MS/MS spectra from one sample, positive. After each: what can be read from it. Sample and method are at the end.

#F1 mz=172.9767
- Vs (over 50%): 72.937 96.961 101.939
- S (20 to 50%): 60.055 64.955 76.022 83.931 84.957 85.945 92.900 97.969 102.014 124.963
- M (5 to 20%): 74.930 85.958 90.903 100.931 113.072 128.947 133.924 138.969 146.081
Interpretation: Likely inorganic or metal-containing ion. Elutes at 23.0 min.

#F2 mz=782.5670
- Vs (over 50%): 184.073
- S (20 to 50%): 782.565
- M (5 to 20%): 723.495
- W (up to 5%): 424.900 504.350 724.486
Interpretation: Best ion formula, uncertain: C44H81NO8P+. Likely class: Glycerophospholipids. Elutes at 22.7 min.
Peak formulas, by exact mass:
782.565 precursor
723.495 C41H72O8P+
184.073 C5H15NO4P+

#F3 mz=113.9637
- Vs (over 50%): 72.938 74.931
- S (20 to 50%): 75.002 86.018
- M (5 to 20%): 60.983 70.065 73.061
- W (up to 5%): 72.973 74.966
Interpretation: Likely inorganic or metal-containing ion. Elutes at 23.0 min.

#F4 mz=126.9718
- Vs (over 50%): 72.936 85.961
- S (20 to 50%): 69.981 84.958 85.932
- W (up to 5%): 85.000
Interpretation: Likely inorganic or metal-containing ion. Elutes at 23.0 min.

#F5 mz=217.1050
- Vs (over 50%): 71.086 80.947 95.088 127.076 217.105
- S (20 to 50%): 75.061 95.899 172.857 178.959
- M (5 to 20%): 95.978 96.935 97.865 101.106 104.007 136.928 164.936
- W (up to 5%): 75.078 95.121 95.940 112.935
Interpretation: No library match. No formula scored well. Elutes at 23.0 min.

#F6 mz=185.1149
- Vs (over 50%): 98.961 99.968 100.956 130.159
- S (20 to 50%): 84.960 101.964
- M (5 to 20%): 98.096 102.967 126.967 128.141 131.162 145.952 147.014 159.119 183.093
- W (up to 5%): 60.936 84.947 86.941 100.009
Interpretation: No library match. No formula scored well. Elutes at 22.5 min.

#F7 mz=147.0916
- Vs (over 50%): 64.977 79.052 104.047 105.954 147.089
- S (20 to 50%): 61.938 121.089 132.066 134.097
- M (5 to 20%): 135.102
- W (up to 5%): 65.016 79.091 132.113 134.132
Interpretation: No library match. No formula scored well. Elutes at 22.7 min.

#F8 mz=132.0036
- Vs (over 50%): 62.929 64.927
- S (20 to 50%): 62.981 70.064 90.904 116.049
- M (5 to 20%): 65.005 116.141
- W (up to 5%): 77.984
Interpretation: Likely inorganic or metal-containing ion. Elutes at 23.0 min.

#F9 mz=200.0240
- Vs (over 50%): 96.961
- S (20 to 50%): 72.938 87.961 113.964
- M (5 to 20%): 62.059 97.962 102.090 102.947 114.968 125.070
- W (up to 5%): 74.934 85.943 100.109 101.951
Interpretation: Likely inorganic or metal-containing ion. Elutes at 23.0 min.

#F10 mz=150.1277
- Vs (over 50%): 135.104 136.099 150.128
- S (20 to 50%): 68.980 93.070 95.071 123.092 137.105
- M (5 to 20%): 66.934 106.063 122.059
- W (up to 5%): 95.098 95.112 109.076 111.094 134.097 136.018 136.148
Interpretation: Best ion formula, uncertain: C10H16N+. Elutes at 22.5 min.

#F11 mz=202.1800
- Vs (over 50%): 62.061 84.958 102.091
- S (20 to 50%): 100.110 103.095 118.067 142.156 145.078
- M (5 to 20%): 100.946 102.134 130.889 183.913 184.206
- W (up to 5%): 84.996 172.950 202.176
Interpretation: Tentatively 4-Hydroxy-1-(2-hydroxyethyl)-2,2,6,6-tetramethylpiperidine, CC1(C)CC(O)CC(C)(C)N1CCO (C11H23NO2, [M+H]+). Much of the strong signal is not assigned to this ion. Elutes at 22.8 min.

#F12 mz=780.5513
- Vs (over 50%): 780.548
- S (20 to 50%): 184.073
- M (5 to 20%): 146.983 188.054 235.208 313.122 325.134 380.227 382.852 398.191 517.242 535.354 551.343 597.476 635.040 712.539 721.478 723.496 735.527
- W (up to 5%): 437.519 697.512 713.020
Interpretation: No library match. No formula scored well. Precursor loses C3H9N to 721.478. Elutes at 22.7 min.

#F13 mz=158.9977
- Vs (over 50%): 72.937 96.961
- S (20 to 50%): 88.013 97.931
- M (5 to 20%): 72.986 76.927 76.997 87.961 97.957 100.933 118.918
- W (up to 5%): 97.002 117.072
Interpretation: Likely inorganic or metal-containing ion. Elutes at 23.0 min.

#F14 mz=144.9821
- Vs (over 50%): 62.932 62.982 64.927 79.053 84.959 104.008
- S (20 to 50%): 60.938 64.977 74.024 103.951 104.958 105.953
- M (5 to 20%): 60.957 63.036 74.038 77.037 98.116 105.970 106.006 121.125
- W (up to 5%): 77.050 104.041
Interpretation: Likely inorganic or metal-containing ion. This scan alone may not settle the call. Elutes at 23.0 min.

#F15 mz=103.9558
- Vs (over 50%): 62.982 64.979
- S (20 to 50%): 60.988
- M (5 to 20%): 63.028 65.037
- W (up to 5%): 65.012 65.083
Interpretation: Likely inorganic or metal-containing ion. This scan alone may not settle the call. Elutes at 22.9 min.

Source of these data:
Source: Homo sapiens
Mass spectrometer: 6540 Q-TOF LC/MS
Sample: time: 16 h; material: MAIT cells (CD161+ TCR Va7.2+), intracellular extract; treatment: IL-12/IL-18 cytokines
Study: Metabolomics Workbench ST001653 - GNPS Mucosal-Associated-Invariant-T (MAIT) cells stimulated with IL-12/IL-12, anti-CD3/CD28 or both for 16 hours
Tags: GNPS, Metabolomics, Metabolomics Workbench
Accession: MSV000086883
